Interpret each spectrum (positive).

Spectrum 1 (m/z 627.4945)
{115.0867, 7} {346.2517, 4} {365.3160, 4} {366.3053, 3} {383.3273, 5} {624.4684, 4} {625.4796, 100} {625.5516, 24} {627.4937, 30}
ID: Ion formula probably C38H68NaO5+. This ion alone may not settle the call. RT 12.6 min.

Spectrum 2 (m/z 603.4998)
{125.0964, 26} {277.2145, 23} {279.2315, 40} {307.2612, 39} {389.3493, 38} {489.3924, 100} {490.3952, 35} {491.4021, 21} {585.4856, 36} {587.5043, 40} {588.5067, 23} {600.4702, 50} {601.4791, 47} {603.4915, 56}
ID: Mass differences fit H2O to 585.4856. RT 12.6 min.

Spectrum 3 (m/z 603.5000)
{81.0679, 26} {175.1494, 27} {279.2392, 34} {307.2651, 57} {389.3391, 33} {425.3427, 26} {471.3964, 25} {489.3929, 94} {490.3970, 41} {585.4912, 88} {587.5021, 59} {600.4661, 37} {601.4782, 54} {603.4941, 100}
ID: Ion formula probably C38H67O5+. RT 12.7 min.

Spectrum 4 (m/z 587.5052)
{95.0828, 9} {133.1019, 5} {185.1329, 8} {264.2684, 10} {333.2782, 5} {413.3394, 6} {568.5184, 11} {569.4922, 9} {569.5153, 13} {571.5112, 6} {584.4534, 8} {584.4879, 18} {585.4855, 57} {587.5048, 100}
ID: Ion formula probably C38H67O4+. This scan alone may not settle the call. RT 12.7 min.

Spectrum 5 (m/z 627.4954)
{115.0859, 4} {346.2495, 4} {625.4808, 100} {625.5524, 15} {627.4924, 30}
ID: Ion formula probably C38H68NaO5+. This ion alone may not settle the call. RT 12.7 min.

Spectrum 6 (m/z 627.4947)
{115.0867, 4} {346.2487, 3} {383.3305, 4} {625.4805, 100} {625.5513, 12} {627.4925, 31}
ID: Ion formula probably C38H68NaO5+. This ion alone may not settle the call. RT 12.7 min.

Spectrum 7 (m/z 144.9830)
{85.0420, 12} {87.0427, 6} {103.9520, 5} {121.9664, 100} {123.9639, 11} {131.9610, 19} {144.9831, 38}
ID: Reads as inorganic or metal-containing ion. Confidence 0.80. RT 12.7 min.

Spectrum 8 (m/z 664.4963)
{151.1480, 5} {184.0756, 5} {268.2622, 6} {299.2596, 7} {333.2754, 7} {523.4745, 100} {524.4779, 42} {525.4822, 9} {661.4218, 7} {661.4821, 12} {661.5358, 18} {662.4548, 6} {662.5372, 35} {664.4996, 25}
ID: Ion formula probably C35H71NO8P+. Confidence 0.84. RT 12.7 min.
Peaks: 151.1480 C11H19+; 184.0756 C12H10NO+; 268.2622 C17H34NO+; 299.2596 C18H35O3+; 523.4745 C33H63O4+

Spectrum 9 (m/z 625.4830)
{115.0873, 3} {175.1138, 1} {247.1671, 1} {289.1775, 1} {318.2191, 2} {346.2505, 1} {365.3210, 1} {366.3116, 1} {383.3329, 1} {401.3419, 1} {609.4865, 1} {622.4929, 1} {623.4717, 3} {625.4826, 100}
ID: Ion formula probably C38H66NaO5+. This ion alone may not settle the call. Confidence 0.88. RT 12.7 min.
Peaks: 383.3329 C27H43O+; 625.4826 precursor

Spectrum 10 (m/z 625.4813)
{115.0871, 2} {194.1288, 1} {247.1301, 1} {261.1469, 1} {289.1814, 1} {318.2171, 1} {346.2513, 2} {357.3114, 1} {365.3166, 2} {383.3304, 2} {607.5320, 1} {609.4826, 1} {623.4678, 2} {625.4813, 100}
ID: Ion formula probably C38H66NaO5+. This ion alone may not settle the call. Confidence 0.71. RT 12.8 min.
Peaks: 247.1301 C13H20NaO3+; 289.1814 C18H25O3+; 357.3114 C23H42NaO+; 625.4813 precursor

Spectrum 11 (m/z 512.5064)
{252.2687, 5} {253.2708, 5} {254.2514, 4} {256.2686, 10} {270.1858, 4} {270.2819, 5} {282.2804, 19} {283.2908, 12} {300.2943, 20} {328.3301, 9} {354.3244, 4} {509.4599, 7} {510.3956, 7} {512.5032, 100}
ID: Ion formula probably C32H66NO3+. This scan alone may not settle the call. RT 12.8 min.

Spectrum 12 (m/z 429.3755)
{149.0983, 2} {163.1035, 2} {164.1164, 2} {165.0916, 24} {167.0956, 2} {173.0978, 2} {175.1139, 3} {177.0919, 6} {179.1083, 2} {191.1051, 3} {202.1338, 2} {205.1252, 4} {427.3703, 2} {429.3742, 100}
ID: Ion formula probably C29H49O2+. Confidence 0.88. RT 12.8 min.
Peaks: 165.0916 C10H13O2+; 173.0978 C12H13O+; 177.0919 C11H13O2+; 179.1083 C11H15O2+; 191.1051 C12H15O2+; 429.3742 precursor

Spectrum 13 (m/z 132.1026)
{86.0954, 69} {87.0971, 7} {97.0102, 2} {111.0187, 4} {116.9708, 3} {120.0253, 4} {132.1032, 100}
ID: [M+H]+ of C6H13NO2; a weak lead is Leucine, CC(C)CC(N)C(=O)O or something close to it. This scan alone may not settle the call. Confidence 0.58. RT 12.8 min.
Peaks: 86.0954 C5H12N+ (CH2O2 lost); 132.1032 precursor
Candidates for C6H13NO2 [M+H]+, with the chance of each: Leucine, CC(C)CC(N)C(=O)O (0.58); Isoleucine, CCC(C)C(N)C(=O)O (0.05); not listed (0.37)

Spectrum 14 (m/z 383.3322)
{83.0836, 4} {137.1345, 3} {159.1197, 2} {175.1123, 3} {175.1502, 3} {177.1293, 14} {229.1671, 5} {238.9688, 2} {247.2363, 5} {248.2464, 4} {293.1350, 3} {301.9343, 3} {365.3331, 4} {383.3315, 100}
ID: Ion formula probably C27H43O+. This scan alone may not settle the call. RT 12.8 min.

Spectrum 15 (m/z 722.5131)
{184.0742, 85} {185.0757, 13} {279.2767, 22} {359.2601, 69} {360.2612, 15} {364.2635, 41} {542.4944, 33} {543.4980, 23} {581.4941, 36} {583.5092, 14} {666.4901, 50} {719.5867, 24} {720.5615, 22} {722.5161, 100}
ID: Ion formula probably C41H73NO7P+. Confidence 0.89. RT 12.8 min.
Peaks: 359.2601 C23H35O3+; 542.4944 C36H64NO2+; 581.4941 C39H65O3+; 583.5092 C39H67O3+; 666.4901 C38H69NO6P+ (C3H4O lost); 722.5161 precursor

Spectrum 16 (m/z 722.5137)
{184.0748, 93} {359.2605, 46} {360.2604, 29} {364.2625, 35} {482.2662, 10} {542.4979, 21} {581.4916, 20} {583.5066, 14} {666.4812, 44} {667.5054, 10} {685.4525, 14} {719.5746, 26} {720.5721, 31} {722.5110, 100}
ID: Ion formula probably C41H73NO7P+. Likely class: Glycerophospholipids. Confidence 0.80. RT 12.8 min.
Peaks: 359.2605 C23H35O3+; 482.2662 C25H41NO6P+; 583.5066 C39H67O3+; 666.4812 C38H69NO6P+ (C3H4O lost); 667.5054 C39H72O6P+ (C2HNO lost); 722.5110 precursor

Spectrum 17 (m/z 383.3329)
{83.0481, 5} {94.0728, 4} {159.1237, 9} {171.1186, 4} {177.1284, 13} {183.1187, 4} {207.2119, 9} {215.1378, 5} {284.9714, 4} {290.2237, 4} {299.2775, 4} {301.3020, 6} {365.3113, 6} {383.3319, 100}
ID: Ion formula probably C27H43O+. This scan alone may not settle the call. RT 12.8 min.

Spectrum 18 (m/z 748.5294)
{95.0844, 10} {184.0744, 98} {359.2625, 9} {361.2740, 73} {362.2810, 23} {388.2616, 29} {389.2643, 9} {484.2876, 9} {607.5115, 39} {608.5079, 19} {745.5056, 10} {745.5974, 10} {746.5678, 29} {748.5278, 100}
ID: Ion formula probably C43H75NO7P+. Confidence 0.86. RT 12.9 min.
Peaks: 95.0844 C7H11+; 361.2740 C23H37O3+; 607.5115 C41H67O3+; 748.5278 precursor

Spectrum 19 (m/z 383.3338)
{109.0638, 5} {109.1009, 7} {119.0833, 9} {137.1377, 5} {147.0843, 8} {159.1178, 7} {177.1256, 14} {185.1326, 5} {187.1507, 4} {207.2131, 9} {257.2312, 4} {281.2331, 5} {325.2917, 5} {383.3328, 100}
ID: Ion formula probably C27H43O+. This scan alone may not settle the call. RT 12.9 min.

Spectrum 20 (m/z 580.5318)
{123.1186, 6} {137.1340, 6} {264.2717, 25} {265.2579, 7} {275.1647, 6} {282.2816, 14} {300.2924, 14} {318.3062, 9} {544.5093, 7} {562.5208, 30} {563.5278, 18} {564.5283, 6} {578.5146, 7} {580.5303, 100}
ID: Likely formula C36H69NO4 ([M+H]+, ion C36H70NO4+). RT 12.9 min.

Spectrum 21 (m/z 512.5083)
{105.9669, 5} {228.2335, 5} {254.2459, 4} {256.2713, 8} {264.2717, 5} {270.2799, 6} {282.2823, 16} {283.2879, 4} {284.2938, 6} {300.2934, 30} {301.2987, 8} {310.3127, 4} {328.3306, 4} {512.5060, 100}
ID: Ion formula probably C32H66NO3+. This scan alone may not settle the call. RT 12.9 min.

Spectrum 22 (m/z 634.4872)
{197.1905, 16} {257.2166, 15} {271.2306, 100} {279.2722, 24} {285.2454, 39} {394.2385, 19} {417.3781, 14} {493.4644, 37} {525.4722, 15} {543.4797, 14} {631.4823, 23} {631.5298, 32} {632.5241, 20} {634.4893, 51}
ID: Mass differences fit C2H8NO4P to 493.4644. RT 12.9 min.

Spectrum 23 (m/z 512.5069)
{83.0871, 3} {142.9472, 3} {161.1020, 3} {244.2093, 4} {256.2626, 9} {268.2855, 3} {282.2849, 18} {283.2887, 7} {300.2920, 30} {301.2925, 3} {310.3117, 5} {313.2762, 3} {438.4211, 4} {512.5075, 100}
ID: Ion formula probably C32H66NO3+. Confidence 0.55. RT 12.9 min.
Peaks: 83.0871 C6H11+; 256.2626 C16H34NO+; 300.2920 C18H38NO2+; 310.3117 C20H40NO+; 313.2762 C19H37O3+; 512.5075 precursor

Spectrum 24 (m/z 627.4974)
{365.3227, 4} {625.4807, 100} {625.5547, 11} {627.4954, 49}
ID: Ion formula probably C40H67O5+. This scan alone may not settle the call. RT 12.9 min.

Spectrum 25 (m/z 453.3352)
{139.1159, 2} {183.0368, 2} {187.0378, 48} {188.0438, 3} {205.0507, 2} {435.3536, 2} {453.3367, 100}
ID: Ion formula probably C28H46NaO3+. Confidence 0.58. RT 12.9 min.
Candidates for C28H46O3 [M+Na]+, with the chance of each: Cc1c(O)cc2c(c1C=O)OC(C)(CCCC(C)CCCC(C)CCCC(C)C)CC2 (0.11); Cc1cc(O)c(C=O)c2c1OC(C)(CCCC(C)CCCC(C)CCCC(C)C)CC2 (0.10); CC(=O)c1c(O)ccc2c1OC(C)(CCCC(C)CCCC(C)CCCC(C)C)CC2 (0.06); CC(=O)c1cc2c(cc1O)OC(C)(CCCC(C)CCCC(C)CCCC(C)C)CC2 (0.04); not listed (0.69)

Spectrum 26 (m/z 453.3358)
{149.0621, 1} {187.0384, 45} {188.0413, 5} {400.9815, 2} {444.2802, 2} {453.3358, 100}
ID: Ion formula probably C30H45O3+. This scan alone may not settle the call. Confidence 0.72. RT 13.0 min.
Peaks: 187.0384 C11H7O3+; 453.3358 precursor

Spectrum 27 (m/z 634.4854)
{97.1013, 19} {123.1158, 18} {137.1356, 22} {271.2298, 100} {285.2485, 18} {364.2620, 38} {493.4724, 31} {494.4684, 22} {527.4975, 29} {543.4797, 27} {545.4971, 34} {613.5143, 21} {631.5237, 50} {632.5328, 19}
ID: Ion formula probably C34H69NO7P+. Confidence 0.58. RT 13.0 min.
Peaks: 97.1013 C7H13+; 123.1158 C9H15+; 364.2620 C18H39NO4P+

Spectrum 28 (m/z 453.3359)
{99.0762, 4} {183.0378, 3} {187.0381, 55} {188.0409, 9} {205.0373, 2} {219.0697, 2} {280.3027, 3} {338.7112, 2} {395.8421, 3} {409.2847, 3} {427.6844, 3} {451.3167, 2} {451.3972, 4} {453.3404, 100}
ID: Ion formula probably C30H45O3+. This scan alone may not settle the call. Confidence 0.69. RT 13.0 min.
Peaks: 187.0381 C11H7O3+; 453.3404 precursor

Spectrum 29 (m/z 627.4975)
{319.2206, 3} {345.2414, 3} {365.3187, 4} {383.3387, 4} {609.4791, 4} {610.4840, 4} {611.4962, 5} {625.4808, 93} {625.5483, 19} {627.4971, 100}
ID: Ion formula probably C40H67O5+. This scan alone may not settle the call. RT 13.0 min.

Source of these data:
Organism or sample type: Mus musculus
Instrument: maXis
Genotype: Iga knockout
Material: feces
Antibiotics: none
Treatment: high-fat diet
Method: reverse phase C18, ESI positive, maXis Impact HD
Time: 11 months
Strain: C57Bl/6
Extract: ethanol-water (9:1)
Health: obese no IgA
Dataset: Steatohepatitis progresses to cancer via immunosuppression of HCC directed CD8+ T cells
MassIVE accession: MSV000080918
